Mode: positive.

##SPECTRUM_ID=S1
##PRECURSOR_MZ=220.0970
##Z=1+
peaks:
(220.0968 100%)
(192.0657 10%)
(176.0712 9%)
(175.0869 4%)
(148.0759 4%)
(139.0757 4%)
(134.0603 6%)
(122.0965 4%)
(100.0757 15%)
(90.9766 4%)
Mass differences fit C2H4 to 192.0657. Main product ions: 192.0657 C10H10NO3+, 100.0757 C5H10NO+. Best ion formula, uncertain: C12H14NO3+. Estimated probability 0.85. tR 58 s.

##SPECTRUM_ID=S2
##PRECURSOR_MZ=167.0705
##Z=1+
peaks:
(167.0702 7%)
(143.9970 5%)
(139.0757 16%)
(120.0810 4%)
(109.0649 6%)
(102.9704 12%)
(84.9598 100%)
Mass differences fit CO to 139.0757. Peaks explained: 139.0757 C8H11O2+, 109.0649 C7H9O+. The ion is C9H11O3+. Some main peaks are unassigned, so the spectrum may be mixed. tR 58 s.

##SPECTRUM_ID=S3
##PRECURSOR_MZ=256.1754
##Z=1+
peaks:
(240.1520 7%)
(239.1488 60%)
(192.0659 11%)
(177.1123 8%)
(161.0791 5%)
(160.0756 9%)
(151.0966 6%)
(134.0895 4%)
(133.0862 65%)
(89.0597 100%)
Mass differences fit NH3 to 239.1488. Main product ions: 239.1488 C10H23O6+, 177.1123 C8H17O4+, 133.0862 C6H13O3+, 89.0597 C4H9O2+. Likely pentaethylene glycol, OCCOCCOCCOCCOCCO (C10H22O6, [M+NH4]+). Class: Organooxygen compounds. Estimated probability 0.89. tR 59 s.
Possible structures for C10H22O6 [M+NH4]+ (probability): pentaethylene glycol, OCCOCCOCCOCCOCCO 0.89 | not listed 0.11

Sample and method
Source: Homo sapiens
Acquired on: Q Exactive
This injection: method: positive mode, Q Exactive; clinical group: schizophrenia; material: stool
Dataset: Schizophrenia and aging study
Accession: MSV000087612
